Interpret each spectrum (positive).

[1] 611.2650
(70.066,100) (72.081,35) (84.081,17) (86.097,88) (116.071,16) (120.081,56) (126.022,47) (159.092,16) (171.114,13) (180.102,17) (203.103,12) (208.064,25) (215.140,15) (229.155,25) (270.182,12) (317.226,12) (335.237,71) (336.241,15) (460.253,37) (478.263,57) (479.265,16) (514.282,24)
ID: Ion formula probably C26H47N2O10S2+. Confidence 0.52. tR 3.0 min.
Annotated peaks: 514.282: C26H44NO7S+ (H3NO3S lost); 478.263: C22H40NO10+ (C4H7NS2 lost); 229.155: C11H21N2O3+; 215.140: C10H19N2O3+; 208.064: C7H14NO4S+; 203.103: C8H15N2O4+; 180.102: C10H14NO2+; 171.114: C8H15N2O2+; 159.092: C10H11N2+; 126.022: C2H8NO3S+; 116.071: C5H10NO2+; 86.097: C5H12N+; 84.081: C5H10N+; 72.081: C4H10N+; 70.066: C4H8N+

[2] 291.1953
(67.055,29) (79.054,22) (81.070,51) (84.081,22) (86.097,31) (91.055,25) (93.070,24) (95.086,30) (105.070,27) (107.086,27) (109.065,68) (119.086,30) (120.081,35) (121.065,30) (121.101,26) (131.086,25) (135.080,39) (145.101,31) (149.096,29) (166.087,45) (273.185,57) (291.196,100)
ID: Mass differences fit H2O to 273.185. By mass alone: 145.101 C11H13+, 131.086 C10H11+, 121.101 C9H13+, 119.086 C9H11+, 107.086 C8H11+, 105.070 C8H9+, 95.086 C7H11+, 93.070 C7H9+, 91.055 C7H7+, 86.097 C5H12N+, 84.081 C5H10N+, 81.070 C6H9+, 79.054 C6H7+, 67.055 C5H7+. tR 3.0 min.

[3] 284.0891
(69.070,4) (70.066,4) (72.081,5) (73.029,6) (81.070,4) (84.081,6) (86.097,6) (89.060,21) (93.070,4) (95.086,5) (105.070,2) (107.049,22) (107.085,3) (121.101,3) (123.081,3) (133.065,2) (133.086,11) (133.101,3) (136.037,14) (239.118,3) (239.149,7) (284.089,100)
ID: Ion formula probably C14H15NNaO4+. Confidence 0.56. tR 3.0 min.
Annotated peaks: 284.089: precursor; 136.037: C5H7NNaO2+ (C9H8O2 lost); 133.101: C10H13+ (C4H2NNaO4 lost); 133.065: C9H9O+ (C5H6NNaO3 lost); 123.081: C8H11O+ (C6H4NNaO3 lost); 121.101: C9H13+ (C5H2NNaO4 lost); 107.085: C8H11+ (C6H4NNaO4 lost); 107.049: C7H7O+ (C7H8NNaO3 lost); 105.070: C8H9+ (C6H6NNaO4 lost); 95.086: C7H11+ (C7H4NNaO4 lost); 93.070: C7H9+ (C7H6NNaO4 lost); 84.081: C5H10N+; 81.070: C6H9+; 73.029: C3H5O2+; 72.081: C4H10N+; 70.066: C4H8N+; 69.070: C5H9+
Structure candidates for C14H15NO4 [M+Na]+, most likely first: O=C(CCc1ccc(O)cc1)N1CCC2OC2C1=O (in silico) (12%); none of these (88%)

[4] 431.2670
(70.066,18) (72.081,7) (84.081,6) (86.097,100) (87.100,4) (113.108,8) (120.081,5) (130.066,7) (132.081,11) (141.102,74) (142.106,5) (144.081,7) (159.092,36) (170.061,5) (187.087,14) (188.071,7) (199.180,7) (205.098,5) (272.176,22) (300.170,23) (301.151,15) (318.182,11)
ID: C23H35N4O4+; most likely C23H34N4O4 as [M+H]+. No structure assigned. Confidence 1.00. tR 3.0 min.
Annotated peaks: 318.182: C17H24N3O3+ (C6H11NO lost); 300.170: C17H22N3O2+ (C6H13NO2 lost); 272.176: C16H22N3O+ (C7H13NO3 lost); 205.098: C11H13N2O2+; 199.180: C11H23N2O+; 188.071: C11H10NO2+; 187.087: C11H11N2O+; 170.061: C11H8NO+; 159.092: C10H11N2+; 144.081: C10H10N+; 141.102: C7H13N2O+; 132.081: C9H10N+; 130.066: C9H8N+; 113.108: C6H13N2+; 86.097: C5H12N+; 84.081: C5H10N+; 72.081: C4H10N+; 70.066: C4H8N+
Structure candidates for C23H34N4O4 [M+H]+, most likely first: CCC(C)C(N)C(=O)NC(Cc1c[nH]c2ccccc12)C(=O)NC(C(=O)O)C(C)CC (6%); CCC(C)C(NC(=O)C(Cc1c[nH]c2ccccc12)NC(=O)C(N)CC(C)C)C(=O)O (4%); none of these (90%)

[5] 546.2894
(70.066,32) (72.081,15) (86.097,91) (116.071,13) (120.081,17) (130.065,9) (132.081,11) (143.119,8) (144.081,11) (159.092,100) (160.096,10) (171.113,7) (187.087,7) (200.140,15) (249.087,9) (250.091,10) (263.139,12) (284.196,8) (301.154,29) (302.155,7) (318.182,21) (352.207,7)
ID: C27H40N5O7+; most likely C27H39N5O7 as [M+H]+. No structure assigned. Likely class: Polypeptides. A better scan would help confirm this. Confidence 0.87. tR 3.0 min.
Annotated peaks: 318.182: C17H24N3O3+; 301.154: C17H21N2O3+; 284.196: C14H26N3O3+; 263.139: C14H19N2O3+; 249.087: C12H13N2O4+; 200.140: C9H18N3O2+; 187.087: C11H11N2O+; 171.113: C8H15N2O2+; 159.092: C10H11N2+; 144.081: C10H10N+; 143.119: C7H15N2O+; 132.081: C9H10N+; 130.065: C9H8N+; 116.071: C5H10NO2+; 86.097: C5H12N+; 72.081: C4H10N+; 70.066: C4H8N+

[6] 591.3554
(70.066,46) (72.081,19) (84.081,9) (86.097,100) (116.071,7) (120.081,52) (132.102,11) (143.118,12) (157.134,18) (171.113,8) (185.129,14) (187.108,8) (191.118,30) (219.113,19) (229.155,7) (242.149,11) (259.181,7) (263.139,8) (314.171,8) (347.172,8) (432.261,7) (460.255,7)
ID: By mass alone: 116.071 C5H10NO2+, 86.097 C5H12N+, 84.081 C5H10N+, 72.081 C4H10N+, 70.066 C4H8N+. tR 3.0 min.

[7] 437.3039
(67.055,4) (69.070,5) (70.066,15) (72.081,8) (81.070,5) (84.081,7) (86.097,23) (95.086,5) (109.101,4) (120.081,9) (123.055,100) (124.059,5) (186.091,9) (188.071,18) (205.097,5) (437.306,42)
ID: By mass alone: 95.086 C7H11+, 86.097 C5H12N+, 84.081 C5H10N+, 72.081 C4H10N+, 70.066 C4H8N+. tR 3.0 min.

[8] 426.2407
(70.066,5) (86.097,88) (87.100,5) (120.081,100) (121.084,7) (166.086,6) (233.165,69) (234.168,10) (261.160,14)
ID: [M+H]+ of C24H31N3O4; a weak lead is Leu-Phe-Phe, CC(C)CC(N)C(=O)NC(Cc1ccccc1)C(=O)NC(Cc1ccccc1)C(=O)O or something close to it. Confidence 0.53. tR 3.0 min.
Annotated peaks: 261.160: C15H21N2O2+ (C9H11NO2 lost); 233.165: C14H21N2O+ (C10H11NO3 lost); 166.086: C9H12NO2+; 86.097: C5H12N+; 70.066: C4H8N+
Structure candidates for C24H31N3O4 [M+H]+, most likely first: Phe-Leu-Phe, CC(C)CC(NC(=O)C(N)Cc1ccccc1)C(=O)NC(Cc1ccccc1)C(=O)O (25%); Leu-Phe-Phe, CC(C)CC(N)C(=O)NC(Cc1ccccc1)C(=O)NC(Cc1ccccc1)C(=O)O (14%); Phe-Phe-Leu, CC(C)CC(NC(=O)C(Cc1ccccc1)NC(=O)C(N)Cc1ccccc1)C(=O)O (4%); Phe-Ile-Phe, CCC(C)C(NC(=O)C(N)Cc1ccccc1)C(=O)NC(Cc1ccccc1)C(=O)O (3%); none of these (54%)

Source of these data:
Organism: Mus musculus
Instrument: Q Exactive
Preparation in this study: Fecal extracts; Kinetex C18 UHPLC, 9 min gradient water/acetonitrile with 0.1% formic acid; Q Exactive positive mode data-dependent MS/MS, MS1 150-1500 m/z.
Sample metadata: strain: C57BL/6N; material: feces; method: C18 UHPLC, Q Exactive, positive mode
Dataset: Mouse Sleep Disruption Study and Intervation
